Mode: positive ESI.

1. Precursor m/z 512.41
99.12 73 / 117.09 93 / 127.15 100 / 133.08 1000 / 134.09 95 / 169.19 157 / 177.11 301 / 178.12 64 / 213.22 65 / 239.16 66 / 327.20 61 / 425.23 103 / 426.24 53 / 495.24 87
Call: Ion formula probably C26H58NO8+. tR 12.9 min.
Chance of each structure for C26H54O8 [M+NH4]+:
- Dodecylheptaglycol, CCCCCCCCCCCCOCCOCCOCCOCCOCCOCCOCCO 0.38
- other 0.62

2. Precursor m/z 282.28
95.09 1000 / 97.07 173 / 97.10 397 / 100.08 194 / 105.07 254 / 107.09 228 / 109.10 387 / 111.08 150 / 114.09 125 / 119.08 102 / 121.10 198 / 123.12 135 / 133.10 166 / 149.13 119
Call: Ion C18H36NO+, likely [M+H]+ of C18H35NO; structure open. tR 13.1 min.

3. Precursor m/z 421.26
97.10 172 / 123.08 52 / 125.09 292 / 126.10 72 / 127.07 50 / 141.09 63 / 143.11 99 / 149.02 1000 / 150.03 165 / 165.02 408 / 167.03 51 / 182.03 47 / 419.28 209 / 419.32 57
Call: Ion formula probably C24H37O6+. A better scan would help confirm this. tR 13.0 min.

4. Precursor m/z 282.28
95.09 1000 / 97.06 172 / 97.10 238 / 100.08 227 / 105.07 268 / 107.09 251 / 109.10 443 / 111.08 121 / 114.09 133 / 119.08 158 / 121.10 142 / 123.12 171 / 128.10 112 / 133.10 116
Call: Ion C18H36NO+, likely [M+H]+ of C18H35NO; structure open. tR 13.1 min.

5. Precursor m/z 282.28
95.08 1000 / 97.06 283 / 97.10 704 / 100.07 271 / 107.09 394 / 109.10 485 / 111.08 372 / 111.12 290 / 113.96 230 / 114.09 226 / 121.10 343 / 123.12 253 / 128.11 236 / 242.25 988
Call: Ion formula probably C18H36NO+. tR 12.7 min.

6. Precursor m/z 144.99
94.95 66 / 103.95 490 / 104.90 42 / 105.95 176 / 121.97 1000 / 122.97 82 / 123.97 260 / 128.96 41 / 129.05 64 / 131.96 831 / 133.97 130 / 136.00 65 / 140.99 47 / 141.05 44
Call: Reads as chromium adduct ion (CrC2H7NO3+). tR 13.0 min.

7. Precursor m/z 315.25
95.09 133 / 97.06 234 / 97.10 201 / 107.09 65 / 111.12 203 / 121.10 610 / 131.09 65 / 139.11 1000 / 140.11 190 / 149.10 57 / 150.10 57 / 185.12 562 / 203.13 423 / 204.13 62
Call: Tentatively Dibutyl sebacate, CCCCOC(=O)CCCCCCCCC(=O)OCCCC (C18H34O4, [M+H]+). Likely class: Fatty Acyls. tR 12.9 min.
Chance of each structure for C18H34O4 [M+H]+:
- Dibutyl sebacate, CCCCOC(=O)CCCCCCCCC(=O)OCCCC 0.62
- 10-octoxy-10-oxodecanoic acid, CCCCCCCCOC(=O)CCCCCCCCC(=O)O 0.05
- other 0.33

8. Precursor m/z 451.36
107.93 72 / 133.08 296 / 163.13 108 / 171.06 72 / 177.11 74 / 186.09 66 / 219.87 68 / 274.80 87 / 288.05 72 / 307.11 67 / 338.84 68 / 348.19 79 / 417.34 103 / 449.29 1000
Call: Ion formula probably C24H51O7+. Another ion of the same compound would help confirm this. tR 12.9 min.

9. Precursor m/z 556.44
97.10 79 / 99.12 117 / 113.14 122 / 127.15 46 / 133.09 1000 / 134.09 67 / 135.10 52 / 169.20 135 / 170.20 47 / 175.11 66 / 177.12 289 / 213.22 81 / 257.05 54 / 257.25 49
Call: Ion formula probably C28H62NO9+. tR 12.8 min.

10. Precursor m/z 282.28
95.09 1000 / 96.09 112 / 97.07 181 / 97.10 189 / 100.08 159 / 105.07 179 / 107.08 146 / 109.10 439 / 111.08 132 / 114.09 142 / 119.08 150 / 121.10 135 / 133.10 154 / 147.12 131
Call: Ion C18H36NO+, likely [M+H]+ of C18H35NO; structure open. tR 13.1 min.

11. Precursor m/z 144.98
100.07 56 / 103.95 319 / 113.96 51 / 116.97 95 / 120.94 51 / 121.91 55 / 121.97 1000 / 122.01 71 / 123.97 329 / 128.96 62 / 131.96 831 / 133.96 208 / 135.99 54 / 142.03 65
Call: Likely inorganic or metal-containing ion. tR 13.1 min.

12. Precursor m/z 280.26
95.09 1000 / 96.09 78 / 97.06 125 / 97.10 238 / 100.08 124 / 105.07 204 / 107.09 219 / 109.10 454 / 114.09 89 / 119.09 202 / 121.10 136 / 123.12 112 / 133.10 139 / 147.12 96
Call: Ion formula probably C18H34NO+. A better scan would help confirm this. tR 13.0 min.

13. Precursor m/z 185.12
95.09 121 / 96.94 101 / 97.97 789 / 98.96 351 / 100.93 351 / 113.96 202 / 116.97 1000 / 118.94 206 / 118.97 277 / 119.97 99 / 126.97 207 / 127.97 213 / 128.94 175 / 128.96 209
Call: Ion formula probably C10H17O3+. Possibly formed in the source. tR 12.9 min.

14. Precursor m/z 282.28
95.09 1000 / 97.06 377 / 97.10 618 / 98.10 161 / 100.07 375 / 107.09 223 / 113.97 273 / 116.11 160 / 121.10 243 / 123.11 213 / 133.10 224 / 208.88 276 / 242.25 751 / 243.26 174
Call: Ion formula probably C18H36NO+. tR 12.9 min.

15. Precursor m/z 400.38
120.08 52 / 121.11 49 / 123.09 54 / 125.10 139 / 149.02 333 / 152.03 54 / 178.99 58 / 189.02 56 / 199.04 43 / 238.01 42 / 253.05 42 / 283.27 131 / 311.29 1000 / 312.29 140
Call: Ion formula probably C24H50NO3+. tR 12.8 min.

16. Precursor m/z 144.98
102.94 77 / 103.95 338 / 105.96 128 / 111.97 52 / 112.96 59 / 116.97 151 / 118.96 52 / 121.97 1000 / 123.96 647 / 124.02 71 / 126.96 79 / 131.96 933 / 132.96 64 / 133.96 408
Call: Likely inorganic or metal-containing ion. tR 12.7 min.

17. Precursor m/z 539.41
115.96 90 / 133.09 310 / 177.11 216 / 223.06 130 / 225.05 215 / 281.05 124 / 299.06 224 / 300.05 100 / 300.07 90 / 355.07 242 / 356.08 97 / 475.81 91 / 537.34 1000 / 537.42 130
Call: Ion formula probably C28H59O9+. tR 12.8 min.

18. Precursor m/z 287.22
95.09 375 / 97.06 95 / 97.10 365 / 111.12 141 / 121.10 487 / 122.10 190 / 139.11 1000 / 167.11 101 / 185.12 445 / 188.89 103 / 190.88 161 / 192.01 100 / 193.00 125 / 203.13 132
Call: [M+H]+ of C16H30O4; a weak lead is Diisopropyl sebacate, CC(C)OC(=O)CCCCCCCCC(=O)OC(C)C or something close to it. tR 12.9 min.
Chance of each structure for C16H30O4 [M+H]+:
- Diisopropyl sebacate, CC(C)OC(=O)CCCCCCCCC(=O)OC(C)C 0.43
- other 0.57

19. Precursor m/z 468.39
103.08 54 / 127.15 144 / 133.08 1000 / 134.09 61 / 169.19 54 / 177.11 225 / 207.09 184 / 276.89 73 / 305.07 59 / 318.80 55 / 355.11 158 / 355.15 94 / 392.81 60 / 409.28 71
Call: Ion formula probably C24H54NO7+. A better scan would help confirm this. tR 12.9 min.
Chance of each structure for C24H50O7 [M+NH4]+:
- Hexaethylene glycol monododecyl ether, CCCCCCCCCCCCOCCOCCOCCOCCOCCOCCO 0.28
- other 0.72

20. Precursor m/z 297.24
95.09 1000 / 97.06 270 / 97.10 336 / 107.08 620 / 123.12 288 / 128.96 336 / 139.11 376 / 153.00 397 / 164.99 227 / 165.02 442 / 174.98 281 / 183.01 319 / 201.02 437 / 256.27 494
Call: Ion formula probably C18H33O3+. Another ion of the same compound would help confirm this. tR 13.0 min.

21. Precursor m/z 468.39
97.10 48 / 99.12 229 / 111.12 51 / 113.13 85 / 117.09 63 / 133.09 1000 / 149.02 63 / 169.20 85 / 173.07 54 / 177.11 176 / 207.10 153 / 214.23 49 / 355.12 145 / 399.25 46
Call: Ion C24H54NO7+, likely [M+NH4]+ of C24H50O7; structure open. tR 12.9 min.
Chance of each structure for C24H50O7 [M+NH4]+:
- Hexaethylene glycol monododecyl ether, CCCCCCCCCCCCOCCOCCOCCOCCOCCOCCO 0.38
- CCCCCCCCCCCCC(O)COCCOCCOCCOCCOCCO 0.07
- CCCCCCCCCCCCCOCC(O)COCCOCCOCCOCCO 0.04
- CCCCCCCCOCCOCCOCCOCCOCCOCCCCCCO 0.03
- other 0.48

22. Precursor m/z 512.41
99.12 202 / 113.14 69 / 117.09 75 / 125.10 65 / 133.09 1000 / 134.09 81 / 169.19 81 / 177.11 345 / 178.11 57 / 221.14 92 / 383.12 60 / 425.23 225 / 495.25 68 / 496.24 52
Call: Ion formula probably C26H58NO8+. tR 12.8 min.
Chance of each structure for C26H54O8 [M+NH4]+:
- Dodecylheptaglycol, CCCCCCCCCCCCOCCOCCOCCOCCOCCOCCOCCO 0.42
- other 0.58

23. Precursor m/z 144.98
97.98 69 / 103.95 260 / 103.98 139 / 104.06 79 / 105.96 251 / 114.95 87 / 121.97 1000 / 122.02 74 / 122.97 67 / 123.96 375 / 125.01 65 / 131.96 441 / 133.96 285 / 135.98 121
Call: Likely inorganic or metal-containing ion. A better scan would help confirm this. tR 13.0 min.

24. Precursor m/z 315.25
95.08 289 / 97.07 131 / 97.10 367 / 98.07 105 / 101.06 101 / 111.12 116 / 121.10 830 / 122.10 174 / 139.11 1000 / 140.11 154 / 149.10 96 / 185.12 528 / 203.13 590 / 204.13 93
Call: Likely Dibutyl sebacate, CCCCOC(=O)CCCCCCCCC(=O)OCCCC or a close isomer (C18H34O4, [M+H]+). tR 13.0 min.
Chance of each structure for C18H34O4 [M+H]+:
- Dibutyl sebacate, CCCCOC(=O)CCCCCCCCC(=O)OCCCC 0.45
- bis(2-methylpropyl) decanedioate, CC(C)COC(=O)CCCCCCCCC(=O)OCC(C)C 0.06
- 10-octoxy-10-oxodecanoic acid, CCCCCCCCOC(=O)CCCCCCCCC(=O)O 0.05
- other 0.44

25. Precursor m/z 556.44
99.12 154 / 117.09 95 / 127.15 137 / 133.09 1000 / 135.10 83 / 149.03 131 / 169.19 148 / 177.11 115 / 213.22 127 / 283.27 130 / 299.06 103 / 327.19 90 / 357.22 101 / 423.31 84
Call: Ion C28H62NO9+, likely [M+NH4]+ of C28H58O9; structure open. tR 12.8 min.
Chance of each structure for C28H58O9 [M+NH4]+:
- Octaethylene glycol monododecyl ether, CCCCCCCCCCCCOCCOCCOCCOCCOCCOCCOCCOCCO 0.50
- CCCCCCOCCOCCOCCOCCOCCOCCOCCOCCOCCCCCC 0.07
- CCCCCCCCCCCCC(O)COCCOCCOCCOCCOCCOCCOCCO 0.06
- CCCCCCCCCCOCCOCCOCCOCCOCCOCCOCCOCCOCC 0.03
- CCCCCCCOCCOCCOCCOCCOCCOCCOCCOCCOCCCCC 0.03
- other 0.31

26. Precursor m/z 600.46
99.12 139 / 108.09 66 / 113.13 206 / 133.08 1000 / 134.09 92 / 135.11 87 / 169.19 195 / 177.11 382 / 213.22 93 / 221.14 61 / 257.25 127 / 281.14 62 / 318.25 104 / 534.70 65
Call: [M+NH4]+ of C30H62O10; a weak lead is Polidocanol, CCCCCCCCCCCCOCCOCCOCCOCCOCCOCCOCCOCCOCCO or something close to it. tR 12.8 min.
Chance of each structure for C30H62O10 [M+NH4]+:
- Polidocanol, CCCCCCCCCCCCOCCOCCOCCOCCOCCOCCOCCOCCOCCO 0.62
- other 0.38

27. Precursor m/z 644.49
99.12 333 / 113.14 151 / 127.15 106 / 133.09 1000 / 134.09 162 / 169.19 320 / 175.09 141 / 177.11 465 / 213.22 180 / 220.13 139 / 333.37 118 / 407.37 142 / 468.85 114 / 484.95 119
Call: [M+NH4]+ of C32H66O11; a weak lead is CCCCCCCCCCCCOCCOCCOCCOCCOCCOCCOCCOCCOCCOCCO or something close to it. tR 12.7 min.
Chance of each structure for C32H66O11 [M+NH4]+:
- CCCCCCCCCCCCOCCOCCOCCOCCOCCOCCOCCOCCOCCOCCO 0.69
- other 0.31

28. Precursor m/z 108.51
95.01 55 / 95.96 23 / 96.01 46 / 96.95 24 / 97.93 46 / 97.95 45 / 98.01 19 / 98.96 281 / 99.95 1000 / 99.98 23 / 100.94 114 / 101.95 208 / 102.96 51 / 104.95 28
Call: Likely inorganic or metal-containing ion. tR 13.1 min.

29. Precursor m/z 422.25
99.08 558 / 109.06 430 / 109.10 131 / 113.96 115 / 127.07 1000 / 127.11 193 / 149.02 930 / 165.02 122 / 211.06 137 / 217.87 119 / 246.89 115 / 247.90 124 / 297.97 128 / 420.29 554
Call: Ion formula probably C23H36NO6+. tR 12.8 min.

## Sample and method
Mass spectrometer: compact
Method: LC-MS/MS, Bruker compact
Run type: blank
Study: 20200304 WT laeA P.solitum extracts
Tags: fungi, laeA
